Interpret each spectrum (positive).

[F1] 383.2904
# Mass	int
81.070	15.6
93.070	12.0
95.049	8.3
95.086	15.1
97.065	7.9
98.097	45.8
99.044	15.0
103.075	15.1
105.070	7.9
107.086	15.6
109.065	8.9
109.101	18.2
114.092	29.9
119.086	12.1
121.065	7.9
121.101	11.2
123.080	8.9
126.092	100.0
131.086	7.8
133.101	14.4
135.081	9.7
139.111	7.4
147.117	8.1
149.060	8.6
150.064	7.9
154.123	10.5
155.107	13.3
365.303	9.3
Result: Tentative formulas, best first: C21H39N2O4+ (score 0.80, explains 96%). The first would be C21H38N2O4 as [M+H]+. Under C21H39N2O4+: fragments: 155.107 C9H15O2+, 154.123 C9H16NO+, 149.060 C9H9O2+, 147.117 C11H15+, 139.111 C9H15O+, 135.081 C9H11O+, 133.101 C10H13+, 131.086 C10H11+, 126.092 C7H12NO+, 123.080 C8H11O+, 121.101 C9H13+, 121.065 C8H9O+, 119.086 C9H11+, 114.092 C6H12NO+, 109.101 C8H13+, 109.065 C7H9O+, 107.086 C8H11+, 105.070 C8H9+, 103.075 C5H11O2+, 99.044 C5H7O2+, 98.097 C6H12N+, 97.065 C6H9O+, 95.086 C7H11+, 95.049 C6H7O+, 93.070 C7H9+, 81.070 C6H9+. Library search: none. tR 9.9 min.

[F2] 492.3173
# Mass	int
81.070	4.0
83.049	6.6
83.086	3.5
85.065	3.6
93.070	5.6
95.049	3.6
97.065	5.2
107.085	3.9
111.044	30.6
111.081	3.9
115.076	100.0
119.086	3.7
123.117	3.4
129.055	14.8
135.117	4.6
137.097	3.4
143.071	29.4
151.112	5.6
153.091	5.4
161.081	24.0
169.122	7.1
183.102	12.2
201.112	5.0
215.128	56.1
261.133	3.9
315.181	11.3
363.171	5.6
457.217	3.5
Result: Tentative formulas, best first: C24H46NO9+ (score 0.83, explains 90%). The first would be C24H42O9 as [M+NH4]+. Under C24H46NO9+: fragments: 315.181 C16H27O6+, 215.128 C11H19O4+, 201.112 C10H17O4+, 183.102 C10H15O3+, 169.122 C10H17O2+, 161.081 C7H13O4+, 153.091 C9H13O2+, 151.112 C10H15O+, 143.071 C7H11O3+, 135.117 C10H15+, 129.055 C6H9O3+, 115.076 C6H11O2+, 111.044 C6H7O2+, 97.065 C6H9O+, 93.070 C7H9+, 83.049 C5H7O+, 81.070 C6H9+. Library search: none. tR 9.9 min.

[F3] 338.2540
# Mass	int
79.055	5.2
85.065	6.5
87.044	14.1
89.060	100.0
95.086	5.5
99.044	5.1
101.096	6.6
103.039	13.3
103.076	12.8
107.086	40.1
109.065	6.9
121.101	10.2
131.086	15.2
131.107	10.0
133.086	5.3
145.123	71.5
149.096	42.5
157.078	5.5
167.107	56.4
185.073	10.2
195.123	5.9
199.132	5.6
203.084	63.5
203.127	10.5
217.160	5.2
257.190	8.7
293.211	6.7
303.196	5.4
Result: Ion C16H36NO6+, likely [M+NH4]+ of C16H32O6; structure open. tR 9.9 min.
Peak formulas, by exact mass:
- 79.055 C6H7+
- 85.065 C5H9O+
- 87.044 C4H7O2+
- 89.060 C4H9O2+
- 95.086 C7H11+
- 99.044 C5H7O2+
- 101.096 C6H13O+
- 103.039 C4H7O3+
- 103.076 C5H11O2+
- 107.086 C8H11+
- 109.065 C7H9O+
- 121.101 C9H13+
- 131.086 C10H11+
- 131.107 C7H15O2+
- 133.086 C6H13O3+
- 145.123 C8H17O2+ (C8H19NO4 lost)
- 149.096 C10H13O+ (C6H23NO5 lost)
- 167.107 C10H15O2+ (C6H21NO4 lost)
- 195.123 C8H19O5+ (C8H17NO lost)

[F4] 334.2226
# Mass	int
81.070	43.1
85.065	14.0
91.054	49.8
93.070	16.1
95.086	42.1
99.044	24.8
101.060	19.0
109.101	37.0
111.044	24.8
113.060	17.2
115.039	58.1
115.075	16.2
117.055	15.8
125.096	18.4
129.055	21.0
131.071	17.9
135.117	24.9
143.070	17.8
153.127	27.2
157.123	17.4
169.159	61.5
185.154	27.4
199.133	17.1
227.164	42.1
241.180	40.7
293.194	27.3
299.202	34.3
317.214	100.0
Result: Best ion formula, uncertain: C16H32NO6+. tR 10.2 min.
Peak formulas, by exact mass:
- 81.070 C6H9+
- 85.065 C5H9O+
- 91.054 C7H7+
- 93.070 C7H9+
- 95.086 C7H11+
- 99.044 C5H7O2+
- 101.060 C5H9O2+
- 109.101 C8H13+
- 111.044 C6H7O2+
- 113.060 C6H9O2+
- 115.039 C5H7O3+
- 115.075 C6H11O2+
- 117.055 C5H9O3+
- 125.096 C8H13O+
- 129.055 C6H9O3+
- 131.071 C6H11O3+
- 135.117 C10H15+ (C6H17NO6 lost)
- 143.070 C7H11O3+ (C9H21NO3 lost)
- 153.127 C10H17O+ (C6H15NO5 lost)
- 157.123 C9H17O2+ (C7H15NO4 lost)
- 169.159 C11H21O+ (C5H11NO5 lost)
- 185.154 C11H21O2+ (C5H11NO4 lost)
- 199.133 C11H19O3+ (C5H13NO3 lost)
- 227.164 C13H23O3+ (C3H9NO3 lost)
- 241.180 C14H25O3+ (C2H7NO3 lost)

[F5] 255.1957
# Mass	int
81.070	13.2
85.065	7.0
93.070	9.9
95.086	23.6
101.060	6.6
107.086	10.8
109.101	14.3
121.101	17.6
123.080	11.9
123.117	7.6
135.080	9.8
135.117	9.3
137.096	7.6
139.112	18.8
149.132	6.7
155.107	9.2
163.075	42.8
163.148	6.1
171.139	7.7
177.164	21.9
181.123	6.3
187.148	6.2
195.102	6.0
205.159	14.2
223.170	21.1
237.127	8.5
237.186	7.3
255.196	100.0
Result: Ion formula C15H27O3+; adduct and structure open. tR 10.3 min.
Peak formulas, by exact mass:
- 81.070 C6H9+ (C9H18O3 lost)
- 85.065 C5H9O+ (C10H18O2 lost)
- 93.070 C7H9+ (C8H18O3 lost)
- 95.086 C7H11+ (C8H16O3 lost)
- 101.060 C5H9O2+ (C10H18O lost)
- 107.086 C8H11+ (C7H16O3 lost)
- 109.101 C8H13+ (C7H14O3 lost)
- 121.101 C9H13+ (C6H14O3 lost)
- 123.080 C8H11O+ (C7H16O2 lost)
- 123.117 C9H15+ (C6H12O3 lost)
- 135.080 C9H11O+ (C6H16O2 lost)
- 135.117 C10H15+ (C5H12O3 lost)
- 137.096 C9H13O+ (C6H14O2 lost)
- 139.112 C9H15O+ (C6H12O2 lost)
- 149.132 C11H17+ (C4H10O3 lost)
- 155.107 C9H15O2+ (C6H12O lost)
- 163.148 C12H19+ (C3H8O3 lost)
- 171.139 C10H19O2+ (C5H8O lost)
- 177.164 C13H21+ (C2H6O3 lost)
- 181.123 C11H17O2+ (C4H10O lost)
- 187.148 C14H19+ (CH8O3 lost)
- 205.159 C14H21O+ (CH6O2 lost)
- 223.170 C14H23O2+ (CH4O lost)
- 237.186 C15H25O2+ (H2O lost)
- 255.196 C15H27O3+ (precursor)

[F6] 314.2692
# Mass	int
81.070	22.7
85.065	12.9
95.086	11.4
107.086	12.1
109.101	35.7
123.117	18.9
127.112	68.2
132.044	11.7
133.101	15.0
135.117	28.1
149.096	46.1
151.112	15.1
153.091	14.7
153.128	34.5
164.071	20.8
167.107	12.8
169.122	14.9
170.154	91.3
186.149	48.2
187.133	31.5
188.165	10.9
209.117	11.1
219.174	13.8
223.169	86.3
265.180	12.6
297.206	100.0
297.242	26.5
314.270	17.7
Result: Ion formula C18H36NO3+; adduct and structure open. tR 10.4 min.
Peak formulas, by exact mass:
- 81.070 C6H9+
- 85.065 C5H9O+
- 95.086 C7H11+
- 107.086 C8H11+
- 109.101 C8H13+
- 123.117 C9H15+ (C9H21NO3 lost)
- 127.112 C8H15O+ (C10H21NO2 lost)
- 133.101 C10H13+ (C8H23NO3 lost)
- 135.117 C10H15+ (C8H21NO3 lost)
- 149.096 C10H13O+ (C8H23NO2 lost)
- 151.112 C10H15O+ (C8H21NO2 lost)
- 153.091 C9H13O2+ (C9H23NO lost)
- 153.128 C10H17O+ (C8H19NO2 lost)
- 167.107 C10H15O2+ (C8H21NO lost)
- 169.122 C10H17O2+ (C8H19NO lost)
- 170.154 C10H20NO+ (C8H16O2 lost)
- 186.149 C10H20NO2+ (C8H16O lost)
- 187.133 C10H19O3+ (C8H17N lost)
- 188.165 C10H22NO2+ (C8H14O lost)
- 219.174 C15H23O+ (C3H13NO2 lost)
- 297.242 C18H33O3+ (NH3 lost)
- 314.270 C18H36NO3+ (precursor)

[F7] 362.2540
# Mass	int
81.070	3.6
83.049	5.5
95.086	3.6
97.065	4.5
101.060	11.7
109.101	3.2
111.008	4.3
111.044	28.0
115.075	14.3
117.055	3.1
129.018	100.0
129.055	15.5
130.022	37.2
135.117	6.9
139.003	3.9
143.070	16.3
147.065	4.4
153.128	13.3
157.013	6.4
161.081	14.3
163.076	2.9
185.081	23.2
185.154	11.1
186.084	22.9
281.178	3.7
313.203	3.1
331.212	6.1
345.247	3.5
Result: Ion C18H36NO6+, likely [M+NH4]+ of C18H32O6; structure open. A better scan would help confirm this. tR 10.6 min.
Peak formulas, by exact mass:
- 83.049 C5H7O+
- 97.065 C6H9O+
- 101.060 C5H9O2+
- 111.008 C5H3O3+
- 111.044 C6H7O2+
- 115.075 C6H11O2+
- 129.018 C5H5O4+
- 129.055 C6H9O3+
- 135.117 C10H15+
- 143.070 C7H11O3+
- 147.065 C6H11O4+
- 153.128 C10H17O+
- 157.013 C6H5O5+
- 161.081 C7H13O4+
- 185.081 C9H13O4+ (C9H23NO2 lost)
- 185.154 C11H21O2+ (C7H15NO4 lost)
- 331.212 C17H31O6+ (CH5N lost)

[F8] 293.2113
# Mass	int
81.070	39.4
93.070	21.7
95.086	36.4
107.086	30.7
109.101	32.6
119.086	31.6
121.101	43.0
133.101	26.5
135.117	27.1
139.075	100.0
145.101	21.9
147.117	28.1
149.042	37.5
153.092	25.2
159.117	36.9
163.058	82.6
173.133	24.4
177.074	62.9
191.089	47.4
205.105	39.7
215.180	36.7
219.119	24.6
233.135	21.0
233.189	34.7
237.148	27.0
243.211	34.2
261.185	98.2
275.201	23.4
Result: Ion C18H29O3+, likely [M+H]+ of C18H28O3; structure open. tR 10.6 min.
Peak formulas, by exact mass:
- 81.070 C6H9+
- 93.070 C7H9+
- 95.086 C7H11+ (C11H18O3 lost)
- 107.086 C8H11+ (C10H18O3 lost)
- 109.101 C8H13+ (C10H16O3 lost)
- 119.086 C9H11+ (C9H18O3 lost)
- 121.101 C9H13+ (C9H16O3 lost)
- 133.101 C10H13+ (C8H16O3 lost)
- 135.117 C10H15+ (C8H14O3 lost)
- 139.075 C8H11O2+ (C10H18O lost)
- 145.101 C11H13+ (C7H16O3 lost)
- 147.117 C11H15+ (C7H14O3 lost)
- 153.092 C9H13O2+ (C9H16O lost)
- 159.117 C12H15+ (C6H14O3 lost)
- 173.133 C13H17+ (C5H12O3 lost)
- 215.180 C16H23+ (C2H6O3 lost)
- 237.148 C14H21O3+ (C4H8 lost)
- 261.185 C17H25O2+ (CH4O lost)
- 275.201 C18H27O2+ (H2O lost)

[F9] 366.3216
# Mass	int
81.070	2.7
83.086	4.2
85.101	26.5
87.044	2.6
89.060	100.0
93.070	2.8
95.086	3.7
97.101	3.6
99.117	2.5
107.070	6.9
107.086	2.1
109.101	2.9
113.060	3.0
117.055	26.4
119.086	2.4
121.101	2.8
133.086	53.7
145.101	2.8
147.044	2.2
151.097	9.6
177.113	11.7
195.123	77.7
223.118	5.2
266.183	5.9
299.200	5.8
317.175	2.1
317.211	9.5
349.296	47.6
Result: Tentatively 2-[2-[2-(2-undecoxyethoxy)ethoxy]ethoxy]ethanol, CCCCCCCCCCCOCCOCCOCCOCCO or a related isomer (C19H40O5, [M+NH4]+). tR 10.6 min.
Peak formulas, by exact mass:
- 83.086 C6H11+
- 85.101 C6H13+
- 107.070 C4H11O3+
- 117.055 C5H9O3+
- 151.097 C6H15O4+
- 195.123 C8H19O5+ (C11H25N lost)
- 349.296 C19H41O5+ (NH3 lost)
Structure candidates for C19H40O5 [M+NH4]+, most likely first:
- 2-[2-[2-(2-undecoxyethoxy)ethoxy]ethoxy]ethanol, CCCCCCCCCCCOCCOCCOCCOCCO (0.27)
- not listed (0.73)

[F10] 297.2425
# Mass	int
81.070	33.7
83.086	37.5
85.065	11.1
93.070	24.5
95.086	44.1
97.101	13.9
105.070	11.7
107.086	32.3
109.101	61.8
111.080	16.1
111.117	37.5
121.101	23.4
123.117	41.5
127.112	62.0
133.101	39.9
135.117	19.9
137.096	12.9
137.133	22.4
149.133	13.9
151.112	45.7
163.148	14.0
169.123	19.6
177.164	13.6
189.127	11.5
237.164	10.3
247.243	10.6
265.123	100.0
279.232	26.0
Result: Ion formula C18H33O3+; adduct and structure open. tR 10.6 min.
Peak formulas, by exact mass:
- 81.070 C6H9+
- 83.086 C6H11+
- 85.065 C5H9O+
- 93.070 C7H9+
- 95.086 C7H11+
- 97.101 C7H13+
- 105.070 C8H9+ (C10H24O3 lost)
- 107.086 C8H11+ (C10H22O3 lost)
- 109.101 C8H13+ (C10H20O3 lost)
- 111.080 C7H11O+ (C11H22O2 lost)
- 111.117 C8H15+ (C10H18O3 lost)
- 121.101 C9H13+ (C9H20O3 lost)
- 123.117 C9H15+ (C9H18O3 lost)
- 127.112 C8H15O+ (C10H18O2 lost)
- 133.101 C10H13+ (C8H20O3 lost)
- 135.117 C10H15+ (C8H18O3 lost)
- 137.096 C9H13O+ (C9H20O2 lost)
- 137.133 C10H17+ (C8H16O3 lost)
- 149.133 C11H17+ (C7H16O3 lost)
- 151.112 C10H15O+ (C8H18O2 lost)
- 163.148 C12H19+ (C6H14O3 lost)
- 169.123 C10H17O2+ (C8H16O lost)
- 177.164 C13H21+ (C5H12O3 lost)
- 279.232 C18H31O2+ (H2O lost)

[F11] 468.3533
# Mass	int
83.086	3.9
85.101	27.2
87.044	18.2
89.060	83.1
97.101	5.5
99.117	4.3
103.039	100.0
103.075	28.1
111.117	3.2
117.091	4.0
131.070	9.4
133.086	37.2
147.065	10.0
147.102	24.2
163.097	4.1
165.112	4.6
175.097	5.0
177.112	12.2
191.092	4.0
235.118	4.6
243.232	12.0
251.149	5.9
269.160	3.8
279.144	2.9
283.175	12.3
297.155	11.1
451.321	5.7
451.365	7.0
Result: Tentatively CCCCCCCCCCCOCCOCCOCCOCCOCCOCC(=O)O or a related isomer (C23H46O8, [M+NH4]+). tR 10.7 min.
Peak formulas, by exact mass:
- 85.101 C6H13+
- 87.044 C4H7O2+
- 89.060 C4H9O2+
- 97.101 C7H13+
- 99.117 C7H15+
- 103.039 C4H7O3+
- 103.075 C5H11O2+
- 117.091 C6H13O2+
- 131.070 C6H11O3+
- 133.086 C6H13O3+
- 147.065 C6H11O4+
- 147.102 C7H15O3+
- 163.097 C7H15O4+
- 165.112 C7H17O4+
- 175.097 C8H15O4+
- 177.112 C8H17O4+
- 235.118 C10H19O6+
- 243.232 C15H31O2+
- 251.149 C11H23O6+
- 283.175 C12H27O7+ (C11H23NO lost)
- 297.155 C12H25O8+ (C11H25N lost)
Structure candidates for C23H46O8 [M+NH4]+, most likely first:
- CCCCCCCCCCCOCCOCCOCCOCCOCCOCC(=O)O (0.55)
- not listed (0.45)

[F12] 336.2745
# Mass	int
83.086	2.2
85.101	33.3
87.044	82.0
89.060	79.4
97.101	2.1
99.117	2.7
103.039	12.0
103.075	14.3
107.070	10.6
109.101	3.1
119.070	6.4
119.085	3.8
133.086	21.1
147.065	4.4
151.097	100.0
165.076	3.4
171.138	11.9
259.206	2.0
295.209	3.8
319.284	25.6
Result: Ion C17H38NO5+, likely [M+NH4]+ of C17H34O5; structure open. tR 10.7 min.
Peak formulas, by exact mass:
- 85.101 C6H13+
- 87.044 C4H7O2+
- 103.039 C4H7O3+
- 103.075 C5H11O2+
- 107.070 C4H11O3+
- 119.070 C5H11O3+
- 147.065 C6H11O4+ (C11H27NO lost)
- 151.097 C6H15O4+ (C11H23NO lost)
- 171.138 C10H19O2+ (C7H19NO3 lost)
Structure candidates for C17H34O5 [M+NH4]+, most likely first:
- 2-[2-(2-undecoxyethoxy)ethoxy]acetic acid, CCCCCCCCCCCOCCOCCOCC(=O)O (0.25)
- not listed (0.75)

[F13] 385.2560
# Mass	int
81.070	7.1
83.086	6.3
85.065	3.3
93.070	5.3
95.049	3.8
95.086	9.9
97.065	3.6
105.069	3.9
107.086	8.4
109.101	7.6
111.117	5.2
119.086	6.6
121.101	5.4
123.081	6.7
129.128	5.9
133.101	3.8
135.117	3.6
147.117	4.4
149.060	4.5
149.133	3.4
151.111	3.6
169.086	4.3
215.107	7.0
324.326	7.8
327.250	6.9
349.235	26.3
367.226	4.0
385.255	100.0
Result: Best ion formula, uncertain: C19H38NaO6+. This ion alone may not settle the call. tR 10.7 min.
Peak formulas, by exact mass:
- 81.070 C6H9+
- 83.086 C6H11+
- 85.065 C5H9O+
- 93.070 C7H9+
- 95.049 C6H7O+
- 95.086 C7H11+
- 97.065 C6H9O+
- 105.069 C8H9+
- 107.086 C8H11+
- 109.101 C8H13+
- 111.117 C8H15+
- 119.086 C9H11+
- 121.101 C9H13+
- 123.081 C8H11O+
- 129.128 C8H17O+
- 133.101 C10H13+
- 135.117 C10H15+
- 147.117 C11H15+
- 149.060 C9H9O2+
- 149.133 C11H17+
- 151.111 C10H15O+
- 169.086 C9H13O3+
- 327.250 C17H36NaO4+ (C2H2O2 lost)
- 385.255 C19H38NaO6+ (precursor)

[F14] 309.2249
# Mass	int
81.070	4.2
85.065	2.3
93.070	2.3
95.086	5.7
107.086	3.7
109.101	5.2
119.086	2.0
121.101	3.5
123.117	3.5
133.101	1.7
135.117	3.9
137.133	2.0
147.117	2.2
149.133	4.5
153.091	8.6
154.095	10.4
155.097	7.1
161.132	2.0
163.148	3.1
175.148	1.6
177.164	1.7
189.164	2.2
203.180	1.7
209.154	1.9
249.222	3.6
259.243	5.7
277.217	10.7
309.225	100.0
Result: Small ions: 163.148 C12H19+, 161.132 C12H17+, 149.133 C11H17+, 147.117 C11H15+, 137.133 C10H17+, 135.117 C10H15+, 133.101 C10H13+, 123.117 C9H15+, 121.101 C9H13+, 119.086 C9H11+, 109.101 C8H13+, 107.086 C8H11+, 95.086 C7H11+, 93.070 C7H9+, 85.065 C5H9O+, 81.070 C6H9+. No confident formula. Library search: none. tR 10.8 min.

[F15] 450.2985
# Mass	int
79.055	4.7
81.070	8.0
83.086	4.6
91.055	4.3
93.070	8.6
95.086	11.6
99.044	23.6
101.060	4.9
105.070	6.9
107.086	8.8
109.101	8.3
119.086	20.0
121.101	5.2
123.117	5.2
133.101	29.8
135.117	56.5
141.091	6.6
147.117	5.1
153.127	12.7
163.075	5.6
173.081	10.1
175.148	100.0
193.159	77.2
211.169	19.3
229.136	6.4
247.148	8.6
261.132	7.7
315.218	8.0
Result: Tentative formulas, best first: C22H45NO6P+ (score 0.51, explains 97%). The first would be C22H44NO6P as [M+H]+. Under C22H45NO6P+: assigned ions: 247.148 C19H19+, 211.169 C13H23O2+, 193.159 C13H21O+, 175.148 C13H19+, 163.075 C10H11O2+, 153.127 C10H17O+, 147.117 C11H15+, 141.091 C8H13O2+, 135.117 C10H15+, 133.101 C10H13+, 123.117 C9H15+, 121.101 C9H13+, 119.086 C9H11+, 109.101 C8H13+, 107.086 C8H11+, 105.070 C8H9+, 101.060 C5H9O2+, 99.044 C5H7O2+, 95.086 C7H11+, 93.070 C7H9+, 91.055 C7H7+, 83.086 C6H11+, 81.070 C6H9+, 79.055 C6H7+. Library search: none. tR 10.9 min.

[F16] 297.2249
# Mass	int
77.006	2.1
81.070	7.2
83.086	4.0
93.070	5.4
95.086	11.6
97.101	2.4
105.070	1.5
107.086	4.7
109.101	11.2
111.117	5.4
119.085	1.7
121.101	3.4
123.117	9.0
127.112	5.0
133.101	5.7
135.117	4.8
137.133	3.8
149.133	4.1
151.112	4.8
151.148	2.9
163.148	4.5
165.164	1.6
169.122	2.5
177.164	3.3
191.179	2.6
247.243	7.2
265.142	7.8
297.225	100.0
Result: Small ions: 165.164 C12H21+, 163.148 C12H19+, 151.148 C11H19+, 151.112 C10H15O+, 149.133 C11H17+, 137.133 C10H17+, 135.117 C10H15+, 127.112 C8H15O+, 123.117 C9H15+, 121.101 C9H13+, 111.117 C8H15+, 109.101 C8H13+, 107.086 C8H11+, 97.101 C7H13+, 95.086 C7H11+, 93.070 C7H9+, 83.086 C6H11+, 81.070 C6H9+. Tentative formulas, best first: C18H33OS+ (score 0.41, explains 94%). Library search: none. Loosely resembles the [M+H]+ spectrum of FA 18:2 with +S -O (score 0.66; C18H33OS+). tR 10.9 min.

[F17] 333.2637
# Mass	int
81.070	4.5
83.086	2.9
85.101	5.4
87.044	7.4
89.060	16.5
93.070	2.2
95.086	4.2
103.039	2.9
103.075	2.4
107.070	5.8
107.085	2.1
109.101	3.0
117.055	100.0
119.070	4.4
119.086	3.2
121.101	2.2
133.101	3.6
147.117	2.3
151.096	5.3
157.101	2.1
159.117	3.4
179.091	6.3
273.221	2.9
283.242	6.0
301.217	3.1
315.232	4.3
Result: Ion C18H37O5+, likely [M+H]+ of C18H36O5; structure open. tR 11.1 min.
Peak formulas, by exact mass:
- 81.070 C6H9+
- 85.101 C6H13+
- 87.044 C4H7O2+
- 95.086 C7H11+
- 107.070 C4H11O3+
- 117.055 C5H9O3+
- 119.070 C5H11O3+
- 151.096 C6H15O4+ (C12H22O lost)
- 179.091 C7H15O5+ (C11H22 lost)

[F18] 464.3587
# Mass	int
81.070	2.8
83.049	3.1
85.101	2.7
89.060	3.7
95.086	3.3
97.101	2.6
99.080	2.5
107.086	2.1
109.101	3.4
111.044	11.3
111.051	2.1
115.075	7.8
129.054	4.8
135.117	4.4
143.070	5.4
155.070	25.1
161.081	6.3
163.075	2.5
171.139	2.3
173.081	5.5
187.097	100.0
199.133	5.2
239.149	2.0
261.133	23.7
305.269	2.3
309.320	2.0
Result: Tentatively 6-[2-[2-(2-dodecoxyethoxy)ethoxy]ethoxy]-6-oxohexanoic acid, CCCCCCCCCCCCOCCOCCOCCOC(=O)CCCCC(=O)O or a related isomer (C24H46O7, [M+NH4]+). tR 11.3 min.
Peak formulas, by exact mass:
- 111.044 C6H7O2+
- 115.075 C6H11O2+
- 129.054 C6H9O3+
- 135.117 C10H15+
- 143.070 C7H11O3+
- 155.070 C8H11O3+
- 161.081 C7H13O4+
- 173.081 C8H13O4+
- 187.097 C9H15O4+
- 199.133 C11H19O3+
Structure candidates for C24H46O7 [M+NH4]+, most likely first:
- CCCCCCCCCCCOCCOCCOCCOC(=O)CCCCCC(=O)O (in silico) (0.13)
- 6-[2-[2-(2-dodecoxyethoxy)ethoxy]ethoxy]-6-oxohexanoic acid, CCCCCCCCCCCCOCCOCCOCCOC(=O)CCCCC(=O)O (0.06)
- not listed (0.81)

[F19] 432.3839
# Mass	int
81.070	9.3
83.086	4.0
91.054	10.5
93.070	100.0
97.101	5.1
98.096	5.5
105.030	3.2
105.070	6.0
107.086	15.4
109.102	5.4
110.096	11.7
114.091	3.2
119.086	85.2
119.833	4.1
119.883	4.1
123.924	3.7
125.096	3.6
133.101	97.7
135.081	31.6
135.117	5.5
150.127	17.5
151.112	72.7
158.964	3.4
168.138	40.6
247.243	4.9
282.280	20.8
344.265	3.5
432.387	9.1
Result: Ion C28H50NO2+, likely [M+H]+ of C28H49NO2; structure open. tR 11.9 min.
Peak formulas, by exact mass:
- 81.070 C6H9+
- 83.086 C6H11+
- 91.054 C7H7+
- 93.070 C7H9+
- 97.101 C7H13+
- 98.096 C6H12N+
- 105.070 C8H9+
- 107.086 C8H11+
- 109.102 C8H13+
- 110.096 C7H12N+
- 119.086 C9H11+
- 133.101 C10H13+
- 135.081 C9H11O+
- 135.117 C10H15+
- 150.127 C10H16N+
- 151.112 C10H15O+
- 168.138 C10H18NO+
- 282.280 C18H36NO+ (C10H14O lost)
- 432.387 C28H50NO2+ (precursor)

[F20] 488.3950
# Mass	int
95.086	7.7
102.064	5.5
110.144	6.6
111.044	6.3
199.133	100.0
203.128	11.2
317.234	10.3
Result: Ion C27H54NO6+, likely [M+NH4]+ of C27H50O6; structure open. tR 11.9 min.
Peak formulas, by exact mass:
- 95.086 C7H11+
- 111.044 C6H7O2+
- 199.133 C11H19O3+
- 203.128 C10H19O4+

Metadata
Source given for the study: environmental samples
Mass spectrometer: Q Exactive
Setting: coral reef
Material: reef water dissolved organic matter
Title: Moorea2021 Diel PearlJam Recharge
Keywords: Coral reefs, DOM
MassIVE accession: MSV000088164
